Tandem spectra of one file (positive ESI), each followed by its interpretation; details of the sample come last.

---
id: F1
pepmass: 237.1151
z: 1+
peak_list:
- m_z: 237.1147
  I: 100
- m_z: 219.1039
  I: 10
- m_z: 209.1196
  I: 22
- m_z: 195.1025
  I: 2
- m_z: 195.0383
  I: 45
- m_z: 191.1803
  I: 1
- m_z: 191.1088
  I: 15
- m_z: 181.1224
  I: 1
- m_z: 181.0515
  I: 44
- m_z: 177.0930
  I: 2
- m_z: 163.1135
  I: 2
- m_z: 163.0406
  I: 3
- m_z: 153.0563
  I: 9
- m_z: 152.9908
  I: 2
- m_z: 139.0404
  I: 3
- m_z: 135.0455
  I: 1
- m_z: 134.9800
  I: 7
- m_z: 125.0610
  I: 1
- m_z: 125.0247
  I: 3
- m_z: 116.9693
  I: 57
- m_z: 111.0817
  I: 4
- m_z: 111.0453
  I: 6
Ion formula C13H17O4+; adduct and structure open. Eluted at 653 s.

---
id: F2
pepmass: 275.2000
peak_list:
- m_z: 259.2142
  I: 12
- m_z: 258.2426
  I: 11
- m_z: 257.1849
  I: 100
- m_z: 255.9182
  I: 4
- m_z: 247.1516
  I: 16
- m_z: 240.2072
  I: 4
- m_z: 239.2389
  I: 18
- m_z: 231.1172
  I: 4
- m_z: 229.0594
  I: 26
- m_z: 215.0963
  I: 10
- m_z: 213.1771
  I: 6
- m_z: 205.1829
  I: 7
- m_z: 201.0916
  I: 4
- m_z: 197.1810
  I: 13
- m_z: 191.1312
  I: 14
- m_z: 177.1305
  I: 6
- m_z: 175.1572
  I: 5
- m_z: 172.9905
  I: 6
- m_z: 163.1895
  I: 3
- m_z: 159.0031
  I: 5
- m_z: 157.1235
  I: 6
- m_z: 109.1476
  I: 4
Best ion formula, uncertain: C16H28NaO2+. Another ion of the same compound would help confirm this. Much of the strong signal is not assigned to this ion. Eluted at 128 s.

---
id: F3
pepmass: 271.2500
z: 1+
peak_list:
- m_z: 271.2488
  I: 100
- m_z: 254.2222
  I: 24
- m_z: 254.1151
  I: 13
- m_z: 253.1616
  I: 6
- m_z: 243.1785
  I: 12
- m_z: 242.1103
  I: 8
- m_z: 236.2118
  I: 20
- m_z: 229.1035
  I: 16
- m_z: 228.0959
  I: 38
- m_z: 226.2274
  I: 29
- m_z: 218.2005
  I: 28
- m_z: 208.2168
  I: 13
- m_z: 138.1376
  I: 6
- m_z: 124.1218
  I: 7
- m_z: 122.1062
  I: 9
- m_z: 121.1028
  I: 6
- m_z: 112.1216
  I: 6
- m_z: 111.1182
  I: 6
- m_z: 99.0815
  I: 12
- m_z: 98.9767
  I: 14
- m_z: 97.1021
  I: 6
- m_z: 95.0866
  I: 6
Mass differences fit NH3 to 254.2222, H2O + NH3 to 236.2118, CH3NO to 226.2274. Low-mass fragments fit 111.1182 C8H15+. Eluted at 545 s.

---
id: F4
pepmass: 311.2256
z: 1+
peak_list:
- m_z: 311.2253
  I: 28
  ann: "C18H31O4+ precursor"
- m_z: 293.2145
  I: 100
  ann: "C18H29O3+ (loss of H2O)"
- m_z: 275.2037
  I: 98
  ann: "C18H27O2+ (loss of 2 H2O)"
- m_z: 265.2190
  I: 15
  ann: "C17H29O2+ (loss of CH2O2)"
- m_z: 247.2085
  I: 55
  ann: "C17H27O+ (loss of CH2O2 + H2O)"
- m_z: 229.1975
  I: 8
  ann: "C17H25+ (loss of CH6O4)"
- m_z: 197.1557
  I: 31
  ann: "C12H21O2+"
- m_z: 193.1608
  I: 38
  ann: "C13H21O+"
- m_z: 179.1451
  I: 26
  ann: "C12H19O+"
- m_z: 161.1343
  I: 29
  ann: "C12H17+"
- m_z: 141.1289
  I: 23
  ann: "C9H17O+"
- m_z: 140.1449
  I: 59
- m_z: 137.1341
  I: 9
  ann: "C10H17+"
- m_z: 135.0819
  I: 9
  ann: "C9H11O+"
- m_z: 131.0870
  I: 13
  ann: "C10H11+"
- m_z: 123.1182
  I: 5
  ann: "C9H15+"
- m_z: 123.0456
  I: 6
  ann: "C7H7O2+"
- m_z: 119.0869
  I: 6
  ann: "C9H11+"
- m_z: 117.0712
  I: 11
  ann: "C9H9+"
- m_z: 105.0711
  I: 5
  ann: "C8H9+"
- m_z: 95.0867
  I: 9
  ann: "C7H11+"
- m_z: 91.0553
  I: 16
  ann: "C7H7+"
Likely formula C18H30O4 ([M+H]+, ion C18H31O4+). Eluted at 689 s.

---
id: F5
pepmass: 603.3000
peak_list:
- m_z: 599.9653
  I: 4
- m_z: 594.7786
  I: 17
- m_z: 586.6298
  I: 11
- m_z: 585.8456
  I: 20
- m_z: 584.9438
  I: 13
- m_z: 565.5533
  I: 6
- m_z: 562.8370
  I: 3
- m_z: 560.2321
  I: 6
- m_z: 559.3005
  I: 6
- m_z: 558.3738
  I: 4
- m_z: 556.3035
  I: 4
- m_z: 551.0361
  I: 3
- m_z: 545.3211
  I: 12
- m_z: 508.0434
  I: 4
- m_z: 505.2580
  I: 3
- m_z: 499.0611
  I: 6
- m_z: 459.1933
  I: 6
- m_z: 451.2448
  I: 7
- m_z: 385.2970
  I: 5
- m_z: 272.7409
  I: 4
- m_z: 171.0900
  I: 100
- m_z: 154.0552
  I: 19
Best ion formula, uncertain: C33H49O6P2+. Another ion of the same compound would help confirm this. Eluted at 449 s.

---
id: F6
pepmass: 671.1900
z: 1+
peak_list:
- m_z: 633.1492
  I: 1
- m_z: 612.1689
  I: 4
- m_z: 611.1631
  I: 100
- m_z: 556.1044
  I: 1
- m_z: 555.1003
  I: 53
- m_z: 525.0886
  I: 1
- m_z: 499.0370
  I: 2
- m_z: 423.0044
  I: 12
Tentative formulas, best first: C29H35O18+ 0.50. Eluted at 559 s.

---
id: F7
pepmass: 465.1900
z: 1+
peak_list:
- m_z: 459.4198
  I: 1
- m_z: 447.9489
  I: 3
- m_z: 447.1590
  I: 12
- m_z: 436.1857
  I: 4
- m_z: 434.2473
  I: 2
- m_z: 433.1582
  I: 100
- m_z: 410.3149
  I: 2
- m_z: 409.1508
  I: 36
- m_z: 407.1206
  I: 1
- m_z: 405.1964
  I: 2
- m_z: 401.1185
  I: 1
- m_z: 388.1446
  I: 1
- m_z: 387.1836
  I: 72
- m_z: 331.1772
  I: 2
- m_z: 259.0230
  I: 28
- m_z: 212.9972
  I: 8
Tentative formulas, best first: C22H29N2O9+ 0.10. Eluted at 215 s.

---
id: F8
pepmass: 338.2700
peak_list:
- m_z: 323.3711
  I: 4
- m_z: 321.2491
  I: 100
  ann: "C20H33O3+ (loss of NH3)"
- m_z: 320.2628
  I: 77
  ann: "C20H34NO2+ (loss of H2O)"
- m_z: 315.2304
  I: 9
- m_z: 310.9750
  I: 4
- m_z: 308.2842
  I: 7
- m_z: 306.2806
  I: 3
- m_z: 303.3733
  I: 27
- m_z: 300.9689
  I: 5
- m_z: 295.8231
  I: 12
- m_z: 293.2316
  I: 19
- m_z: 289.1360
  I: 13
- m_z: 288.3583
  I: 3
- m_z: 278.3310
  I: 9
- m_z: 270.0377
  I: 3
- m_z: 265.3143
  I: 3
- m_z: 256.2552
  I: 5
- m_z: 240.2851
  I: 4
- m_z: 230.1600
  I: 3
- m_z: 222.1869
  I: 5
  ann: "C14H24NO+"
- m_z: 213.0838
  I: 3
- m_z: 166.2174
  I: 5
Best ion formula, uncertain: C20H36NO3+. Eluted at 141 s.

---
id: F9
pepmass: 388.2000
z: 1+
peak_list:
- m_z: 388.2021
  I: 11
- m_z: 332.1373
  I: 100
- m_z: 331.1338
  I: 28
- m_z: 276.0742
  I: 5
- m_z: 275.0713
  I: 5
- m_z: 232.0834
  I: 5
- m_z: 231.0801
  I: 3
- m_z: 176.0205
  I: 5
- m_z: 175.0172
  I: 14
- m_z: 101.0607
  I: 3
Mass differences fit C4H8 to 332.1373. Eluted at 355 s.

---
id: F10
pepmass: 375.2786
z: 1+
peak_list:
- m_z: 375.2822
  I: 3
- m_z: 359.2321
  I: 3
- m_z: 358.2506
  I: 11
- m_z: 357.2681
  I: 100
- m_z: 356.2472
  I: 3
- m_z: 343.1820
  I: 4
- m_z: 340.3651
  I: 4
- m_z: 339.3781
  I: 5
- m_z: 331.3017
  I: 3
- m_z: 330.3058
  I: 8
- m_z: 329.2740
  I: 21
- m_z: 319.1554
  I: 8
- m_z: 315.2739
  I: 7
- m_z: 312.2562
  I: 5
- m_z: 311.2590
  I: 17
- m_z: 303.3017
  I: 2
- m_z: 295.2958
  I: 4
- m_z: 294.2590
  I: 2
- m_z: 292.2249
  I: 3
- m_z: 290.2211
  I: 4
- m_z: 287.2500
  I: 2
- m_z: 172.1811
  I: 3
Tentative formulas, best first: C21H35N4O2+ 0.86. The first would be C21H34N4O2 as [M+H]+. If C21H35N4O2+: assigned ions: 358.2506 C21H32N3O2+, 357.2681 C21H33N4O+, 329.2740 C20H33N4+. Mass differences fit NH3 to 358.2506, H2O to 357.2681, CH2O2 to 329.2740. Eluted at 462 s.

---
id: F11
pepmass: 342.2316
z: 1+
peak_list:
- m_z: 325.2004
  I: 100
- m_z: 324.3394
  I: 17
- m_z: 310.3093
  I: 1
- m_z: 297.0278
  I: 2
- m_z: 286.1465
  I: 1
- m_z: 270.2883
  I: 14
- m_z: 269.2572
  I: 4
Best ion formula, uncertain: C18H32NO5+. A better scan would help confirm this. Eluted at 498 s.

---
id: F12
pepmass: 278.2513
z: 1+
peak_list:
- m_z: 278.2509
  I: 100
  ann: "C18H32NO+ precursor"
- m_z: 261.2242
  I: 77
  ann: "C18H29O+ (loss of NH3)"
- m_z: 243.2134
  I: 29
  ann: "C18H27+ (loss of H2O + NH3)"
- m_z: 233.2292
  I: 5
  ann: "C17H29+ (loss of CH3NO)"
- m_z: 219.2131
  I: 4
  ann: "C16H27+ (loss of C2H5NO)"
- m_z: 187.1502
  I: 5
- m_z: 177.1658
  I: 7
  ann: "C13H21+"
- m_z: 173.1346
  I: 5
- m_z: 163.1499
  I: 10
  ann: "C12H19+"
- m_z: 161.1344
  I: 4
  ann: "C12H17+"
- m_z: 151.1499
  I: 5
  ann: "C11H19+"
- m_z: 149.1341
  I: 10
  ann: "C11H17+"
- m_z: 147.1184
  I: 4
  ann: "C11H15+"
- m_z: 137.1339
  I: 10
  ann: "C10H17+"
- m_z: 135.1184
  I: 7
  ann: "C10H15+"
- m_z: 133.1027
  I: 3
  ann: "C10H13+"
- m_z: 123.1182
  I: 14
  ann: "C9H15+"
- m_z: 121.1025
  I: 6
  ann: "C9H13+"
- m_z: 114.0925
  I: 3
  ann: "C6H12NO+"
- m_z: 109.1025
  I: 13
  ann: "C8H13+"
- m_z: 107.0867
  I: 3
  ann: "C8H11+"
- m_z: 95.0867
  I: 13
  ann: "C7H11+"
Best ion formula, uncertain: C18H32NO+. Eluted at 402 s.

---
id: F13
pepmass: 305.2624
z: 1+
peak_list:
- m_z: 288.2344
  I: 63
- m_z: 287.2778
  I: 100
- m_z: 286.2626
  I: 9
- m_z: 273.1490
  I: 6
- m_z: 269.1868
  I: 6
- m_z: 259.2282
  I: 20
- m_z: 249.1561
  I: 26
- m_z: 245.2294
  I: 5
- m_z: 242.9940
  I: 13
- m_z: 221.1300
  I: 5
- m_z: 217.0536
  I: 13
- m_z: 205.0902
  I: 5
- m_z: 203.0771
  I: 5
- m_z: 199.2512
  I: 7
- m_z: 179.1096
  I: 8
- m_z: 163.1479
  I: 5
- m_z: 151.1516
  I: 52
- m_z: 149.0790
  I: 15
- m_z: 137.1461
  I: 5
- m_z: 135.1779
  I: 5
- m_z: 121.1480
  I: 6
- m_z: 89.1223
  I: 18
Mass differences fit NH3 to 288.2344. Low-mass fragments fit 151.1516 C11H19+. Eluted at 714 s.

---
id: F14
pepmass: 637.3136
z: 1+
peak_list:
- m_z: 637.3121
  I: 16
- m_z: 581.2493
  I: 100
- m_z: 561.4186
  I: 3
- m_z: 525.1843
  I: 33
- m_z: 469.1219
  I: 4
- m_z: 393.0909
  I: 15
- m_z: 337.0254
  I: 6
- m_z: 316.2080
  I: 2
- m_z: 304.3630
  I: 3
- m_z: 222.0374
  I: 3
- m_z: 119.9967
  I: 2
Tentative formulas, best first: C29H49O15+ 0.27. Mass differences fit C4H8 to 581.2493. Eluted at 227 s.

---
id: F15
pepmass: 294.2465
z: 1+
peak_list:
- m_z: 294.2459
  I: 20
  ann: "C18H32NO2+ precursor"
- m_z: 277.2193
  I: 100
  ann: "C18H29O2+ (loss of NH3)"
- m_z: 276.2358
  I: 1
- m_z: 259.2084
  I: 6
  ann: "C18H27O+ (loss of H2O + NH3)"
- m_z: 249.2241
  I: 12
  ann: "C17H29O+ (loss of CH3NO)"
- m_z: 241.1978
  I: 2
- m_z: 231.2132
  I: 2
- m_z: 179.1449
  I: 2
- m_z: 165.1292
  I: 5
  ann: "C11H17O+"
- m_z: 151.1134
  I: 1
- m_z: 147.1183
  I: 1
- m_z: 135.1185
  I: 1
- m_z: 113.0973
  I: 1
Best ion formula, uncertain: C18H32NO2+. Eluted at 294 s.

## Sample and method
Source: Mus musculus
Instrument: LTQ Orbitrap Velos
Preparation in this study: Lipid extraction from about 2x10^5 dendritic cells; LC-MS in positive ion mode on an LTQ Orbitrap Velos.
Treatment: West Nile virus wild type (WNV-NY)
Method: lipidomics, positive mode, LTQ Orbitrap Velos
Material: dendritic cells
Time: 12 h
Project: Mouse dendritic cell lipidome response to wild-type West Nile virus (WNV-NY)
